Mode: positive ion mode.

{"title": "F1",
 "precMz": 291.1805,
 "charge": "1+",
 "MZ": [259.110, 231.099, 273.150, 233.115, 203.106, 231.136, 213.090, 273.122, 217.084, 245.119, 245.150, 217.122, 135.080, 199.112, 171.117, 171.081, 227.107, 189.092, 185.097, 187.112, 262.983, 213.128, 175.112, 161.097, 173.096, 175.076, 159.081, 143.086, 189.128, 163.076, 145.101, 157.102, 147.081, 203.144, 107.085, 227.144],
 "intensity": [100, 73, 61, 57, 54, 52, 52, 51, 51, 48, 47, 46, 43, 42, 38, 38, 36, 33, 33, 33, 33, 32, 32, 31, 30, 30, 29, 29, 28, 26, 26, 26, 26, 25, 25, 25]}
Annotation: Unassigned. tR 8.5 min.

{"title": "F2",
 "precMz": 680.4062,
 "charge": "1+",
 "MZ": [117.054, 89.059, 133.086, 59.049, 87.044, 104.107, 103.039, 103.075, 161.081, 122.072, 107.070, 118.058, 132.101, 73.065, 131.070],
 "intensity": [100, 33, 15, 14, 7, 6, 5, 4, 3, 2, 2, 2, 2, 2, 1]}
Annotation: Tentatively COC(=O)COCCOCCOCCOCCOCCOCCOCCOCCOCCOCCOCCOCCOCCO (C29H58O16, [M+NH4]+). Likely class: Carboxylic acids and derivatives. Estimated probability 0.67. tR 8.6 min.
Peak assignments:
- 133.086 = C6H13O3+
- 117.054 = C5H9O3+
- 103.075 = C5H11O2+
- 103.039 = C4H7O3+
- 89.059 = C4H9O2+
- 87.044 = C4H7O2+
- 59.049 = C3H7O+
Chance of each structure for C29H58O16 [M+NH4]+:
- COC(=O)COCCOCCOCCOCCOCCOCCOCCOCCOCCOCCOCCOCCOCCO, p=67%
- O=C(O)CCOCCOCCOCCOCCOCCOCCOCCOCCOCCOCCOCCOCCOCCO, p=3%
- other, p=30%

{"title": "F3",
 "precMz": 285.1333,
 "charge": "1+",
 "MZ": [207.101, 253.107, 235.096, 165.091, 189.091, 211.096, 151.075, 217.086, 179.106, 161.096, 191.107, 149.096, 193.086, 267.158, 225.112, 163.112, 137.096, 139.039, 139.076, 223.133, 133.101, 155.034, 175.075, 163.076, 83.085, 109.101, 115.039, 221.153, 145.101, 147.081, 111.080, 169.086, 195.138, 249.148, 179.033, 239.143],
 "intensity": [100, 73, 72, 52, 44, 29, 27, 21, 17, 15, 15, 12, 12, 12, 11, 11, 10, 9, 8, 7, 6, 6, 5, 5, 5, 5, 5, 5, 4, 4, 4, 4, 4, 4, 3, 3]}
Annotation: Ion C14H21O6+, likely [M+H]+ of C14H20O6; structure open. Estimated probability 0.85. tR 8.7 min.
Peak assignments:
- 253.107 = C13H17O5+ loss of CH4O
- 235.096 = C13H15O4+ loss of CH6O2
- 225.112 = C12H17O4+ loss of C2H4O2
- 223.133 = C13H19O3+ loss of CH2O3
- 217.086 = C13H13O3+ loss of CH8O3
- 211.096 = C11H15O4+ loss of C3H6O2
- 207.101 = C12H15O3+ loss of C2H6O3
- 193.086 = C11H13O3+ loss of C3H8O3
- 191.107 = C12H15O2+ loss of C2H6O4
- 189.091 = C12H13O2+ loss of C2H8O4
- 179.106 = C11H15O2+
- 175.075 = C11H11O2+
- 165.091 = C10H13O2+
- 163.112 = C11H15O+
- 163.076 = C10H11O2+
- 161.096 = C11H13O+
- 155.034 = C7H7O4+
- 151.075 = C9H11O2+
- 149.096 = C10H13O+
- 147.081 = C10H11O+
- 145.101 = C11H13+
- 139.076 = C8H11O2+
- 139.039 = C7H7O3+
- 137.096 = C9H13O+
- 133.101 = C10H13+
- 115.039 = C5H7O3+
- 109.101 = C8H13+
- 83.085 = C6H11+

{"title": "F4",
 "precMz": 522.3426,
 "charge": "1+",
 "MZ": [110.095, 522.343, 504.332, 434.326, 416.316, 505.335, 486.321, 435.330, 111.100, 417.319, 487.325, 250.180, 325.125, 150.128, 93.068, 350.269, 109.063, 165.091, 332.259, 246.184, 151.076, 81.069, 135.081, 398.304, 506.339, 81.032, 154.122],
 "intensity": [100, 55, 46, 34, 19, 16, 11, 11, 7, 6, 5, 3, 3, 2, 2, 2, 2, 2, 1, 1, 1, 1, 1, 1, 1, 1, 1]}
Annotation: Best ion formula, uncertain: C29H48NO7+. tR 9.8 min.

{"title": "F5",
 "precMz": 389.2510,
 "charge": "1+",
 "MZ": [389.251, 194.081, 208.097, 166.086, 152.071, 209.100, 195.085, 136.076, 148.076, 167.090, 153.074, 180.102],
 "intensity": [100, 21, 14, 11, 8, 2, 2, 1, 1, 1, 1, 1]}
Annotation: Small ions: 166.086 C9H12NO2+, 152.071 C8H10NO2+. tR 10.0 min.

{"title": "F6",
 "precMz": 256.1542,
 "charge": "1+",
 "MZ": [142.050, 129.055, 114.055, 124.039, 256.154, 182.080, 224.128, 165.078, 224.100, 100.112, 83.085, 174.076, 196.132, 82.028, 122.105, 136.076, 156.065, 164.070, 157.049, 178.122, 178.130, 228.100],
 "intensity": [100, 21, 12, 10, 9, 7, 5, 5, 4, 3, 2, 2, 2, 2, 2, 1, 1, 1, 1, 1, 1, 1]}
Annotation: Ion C13H22NO4+, likely [M+H]+ of C13H21NO4; structure open. Estimated probability 0.74. tR 10.3 min.
Peak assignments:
- 256.154 = C13H22NO4+ (precursor)
- 224.128 = C12H18NO3+ loss of CH4O
- 142.050 = C6H8NO3+
- 129.055 = C6H9O3+
- 124.039 = C6H6NO2+
- 114.055 = C5H8NO2+

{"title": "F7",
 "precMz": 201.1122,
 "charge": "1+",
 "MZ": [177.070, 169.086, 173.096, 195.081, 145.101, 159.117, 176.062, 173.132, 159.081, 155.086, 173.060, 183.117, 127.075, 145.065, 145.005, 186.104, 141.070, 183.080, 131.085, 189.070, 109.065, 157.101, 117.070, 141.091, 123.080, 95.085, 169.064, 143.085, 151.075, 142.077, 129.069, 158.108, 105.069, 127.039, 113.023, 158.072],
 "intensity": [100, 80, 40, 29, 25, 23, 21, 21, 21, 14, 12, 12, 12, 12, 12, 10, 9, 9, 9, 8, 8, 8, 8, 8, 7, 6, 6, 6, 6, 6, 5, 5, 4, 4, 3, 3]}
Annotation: Best ion formula, uncertain: C10H17O4+. This spectrum alone may not be enough to confirm it. tR 10.4 min.

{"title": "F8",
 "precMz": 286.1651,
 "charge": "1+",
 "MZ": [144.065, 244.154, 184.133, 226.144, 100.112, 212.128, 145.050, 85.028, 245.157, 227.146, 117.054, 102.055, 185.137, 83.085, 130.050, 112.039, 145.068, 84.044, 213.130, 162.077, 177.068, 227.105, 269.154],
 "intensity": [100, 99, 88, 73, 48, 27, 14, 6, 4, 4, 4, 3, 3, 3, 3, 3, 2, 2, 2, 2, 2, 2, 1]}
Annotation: Ion C14H24NO5+, likely [M+H]+ of C14H23NO5; structure open. Estimated probability 0.86. tR 10.4 min.
Peak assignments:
- 244.154 = C12H22NO4+ loss of C2H2O
- 226.144 = C12H20NO3+ loss of C2H4O2
- 212.128 = C11H18NO3+ loss of C3H6O2
- 184.133 = C10H18NO2+
- 145.050 = C6H9O4+
- 144.065 = C6H10NO3+
- 100.112 = C6H14N+
- 85.028 = C4H5O2+

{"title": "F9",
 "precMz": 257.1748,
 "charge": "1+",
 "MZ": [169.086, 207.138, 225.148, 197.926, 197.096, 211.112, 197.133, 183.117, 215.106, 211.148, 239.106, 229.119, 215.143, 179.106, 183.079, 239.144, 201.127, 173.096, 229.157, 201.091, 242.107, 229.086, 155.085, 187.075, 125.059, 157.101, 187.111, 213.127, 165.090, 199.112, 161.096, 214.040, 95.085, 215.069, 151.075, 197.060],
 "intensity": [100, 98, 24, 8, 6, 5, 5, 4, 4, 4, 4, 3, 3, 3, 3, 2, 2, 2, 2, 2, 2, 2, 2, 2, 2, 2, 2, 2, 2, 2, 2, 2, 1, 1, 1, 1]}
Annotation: Ion C14H25O4+, likely [M+H]+ of C14H24O4; structure open. Estimated probability 0.85. tR 11.1 min.
Peak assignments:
- 225.148 = C13H21O3+ loss of CH4O
- 207.138 = C13H19O2+ loss of CH6O2
- 169.086 = C9H13O3+ loss of C5H12O

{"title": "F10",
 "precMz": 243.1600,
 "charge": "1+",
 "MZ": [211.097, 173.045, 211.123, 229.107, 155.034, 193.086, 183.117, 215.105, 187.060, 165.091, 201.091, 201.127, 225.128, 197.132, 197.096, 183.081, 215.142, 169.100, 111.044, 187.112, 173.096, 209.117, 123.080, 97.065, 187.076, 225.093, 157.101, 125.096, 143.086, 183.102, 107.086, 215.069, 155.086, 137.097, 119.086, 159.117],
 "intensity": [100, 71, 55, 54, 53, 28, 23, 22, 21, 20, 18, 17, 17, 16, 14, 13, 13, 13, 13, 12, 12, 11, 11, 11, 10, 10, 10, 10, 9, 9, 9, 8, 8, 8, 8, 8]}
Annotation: Small ions: 125.096 C8H13O+, 123.080 C8H11O+, 111.044 C6H7O2+, 107.086 C8H11+, 97.065 C6H9O+. tR 11.4 min.

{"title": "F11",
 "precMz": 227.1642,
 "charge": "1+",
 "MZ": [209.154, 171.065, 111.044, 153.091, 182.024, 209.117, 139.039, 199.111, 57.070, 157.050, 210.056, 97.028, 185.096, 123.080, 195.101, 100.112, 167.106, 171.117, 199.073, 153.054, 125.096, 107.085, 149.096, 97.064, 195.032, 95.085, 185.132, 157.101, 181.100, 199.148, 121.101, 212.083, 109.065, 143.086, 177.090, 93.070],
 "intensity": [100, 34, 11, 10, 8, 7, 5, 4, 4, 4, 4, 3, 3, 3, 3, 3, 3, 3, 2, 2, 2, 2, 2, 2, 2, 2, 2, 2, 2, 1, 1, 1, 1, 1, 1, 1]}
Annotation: Ion C13H23O3+, likely [M+H]+ of C13H22O3; structure open. Estimated probability 0.81. tR 11.6 min.
Peak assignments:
- 209.154 = C13H21O2+ loss of H2O
- 153.091 = C9H13O2+ loss of C4H10O
- 111.044 = C6H7O2+

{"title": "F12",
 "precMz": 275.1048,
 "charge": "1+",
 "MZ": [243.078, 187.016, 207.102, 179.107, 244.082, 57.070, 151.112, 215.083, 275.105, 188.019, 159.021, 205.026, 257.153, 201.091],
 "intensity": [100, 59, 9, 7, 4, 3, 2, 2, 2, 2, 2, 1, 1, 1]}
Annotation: Likely metal adduct ion. Estimated probability 0.57. tR 11.8 min.

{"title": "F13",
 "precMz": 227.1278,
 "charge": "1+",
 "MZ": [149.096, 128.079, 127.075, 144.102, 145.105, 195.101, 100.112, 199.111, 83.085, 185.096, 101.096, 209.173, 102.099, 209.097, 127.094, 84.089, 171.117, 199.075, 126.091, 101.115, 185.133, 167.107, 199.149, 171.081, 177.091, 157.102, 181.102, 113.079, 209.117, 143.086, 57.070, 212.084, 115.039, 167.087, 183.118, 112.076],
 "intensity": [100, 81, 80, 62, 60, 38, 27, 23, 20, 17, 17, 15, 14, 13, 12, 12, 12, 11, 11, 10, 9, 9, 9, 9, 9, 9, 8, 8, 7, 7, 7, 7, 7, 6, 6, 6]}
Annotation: Ion C12H19O4+, likely [M+H]+ of C12H18O4; structure open. tR 11.9 min.

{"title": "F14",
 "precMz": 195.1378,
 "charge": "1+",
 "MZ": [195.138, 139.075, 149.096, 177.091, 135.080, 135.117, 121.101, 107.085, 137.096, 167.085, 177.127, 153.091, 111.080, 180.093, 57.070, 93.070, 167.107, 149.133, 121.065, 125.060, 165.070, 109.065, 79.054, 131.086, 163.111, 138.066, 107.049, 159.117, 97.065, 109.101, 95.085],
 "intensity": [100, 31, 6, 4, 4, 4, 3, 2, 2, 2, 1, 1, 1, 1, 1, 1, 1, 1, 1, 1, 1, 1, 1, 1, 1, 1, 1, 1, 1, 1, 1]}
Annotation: Ion C12H19O2+, likely [M+H]+ of C12H18O2; structure open. Estimated probability 0.90. tR 12.4 min.
Peak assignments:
- 195.138 = C12H19O2+ (precursor)
- 177.127 = C12H17O+ loss of H2O
- 153.091 = C9H13O2+ loss of C3H6
- 149.096 = C10H13O+ loss of C2H6O
- 139.075 = C8H11O2+ loss of C4H8
- 137.096 = C9H13O+ loss of C3H6O
- 135.117 = C10H15+ loss of C2H4O2
- 135.080 = C9H11O+ loss of C3H8O
- 121.101 = C9H13+ loss of C3H6O2
- 111.080 = C7H11O+ loss of C5H8O
- 107.085 = C8H11+ loss of C4H8O2

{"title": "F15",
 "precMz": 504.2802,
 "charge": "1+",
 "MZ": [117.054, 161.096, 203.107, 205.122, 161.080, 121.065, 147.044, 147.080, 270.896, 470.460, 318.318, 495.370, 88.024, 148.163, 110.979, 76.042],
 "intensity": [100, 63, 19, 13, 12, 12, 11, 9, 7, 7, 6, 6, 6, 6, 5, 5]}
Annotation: Best ion formula, uncertain: C24H42NO10+. Estimated probability 0.58. tR 12.8 min.
Peak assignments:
- 205.122 = C13H17O2+
- 203.107 = C13H15O2+
- 161.096 = C11H13O+
- 161.080 = C7H13O4+
- 147.080 = C10H11O+
- 147.044 = C9H7O2+
- 121.065 = C8H9O+
- 117.054 = C5H9O3+

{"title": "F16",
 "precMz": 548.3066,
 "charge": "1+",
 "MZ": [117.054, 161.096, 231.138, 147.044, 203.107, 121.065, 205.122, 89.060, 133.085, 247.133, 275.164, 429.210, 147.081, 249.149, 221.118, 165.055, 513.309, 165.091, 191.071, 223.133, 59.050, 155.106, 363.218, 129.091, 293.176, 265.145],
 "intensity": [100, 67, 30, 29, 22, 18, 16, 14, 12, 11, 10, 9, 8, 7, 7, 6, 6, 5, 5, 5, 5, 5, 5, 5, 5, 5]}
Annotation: Best ion formula, uncertain: C26H46NO11+. Estimated probability 0.63. tR 13.0 min.
Peak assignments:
- 275.164 = C17H23O3+
- 247.133 = C15H19O3+
- 231.138 = C15H19O2+
- 223.133 = C13H19O3+
- 205.122 = C13H17O2+
- 203.107 = C13H15O2+
- 191.071 = C11H11O3+
- 165.091 = C10H13O2+
- 165.055 = C9H9O3+
- 161.096 = C11H13O+
- 155.106 = C9H15O2+
- 147.081 = C10H11O+
- 147.044 = C9H7O2+
- 133.085 = C6H13O3+
- 129.091 = C7H13O2+
- 121.065 = C8H9O+
- 117.054 = C5H9O3+
- 89.060 = C4H9O2+
- 59.050 = C3H7O+

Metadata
Organism or sample type: Ostreopsis
MS platform: LTQ Orbitrap Elite
Material: culture supernatant
Extract: PPL solid phase extraction at pH 2
Dataset: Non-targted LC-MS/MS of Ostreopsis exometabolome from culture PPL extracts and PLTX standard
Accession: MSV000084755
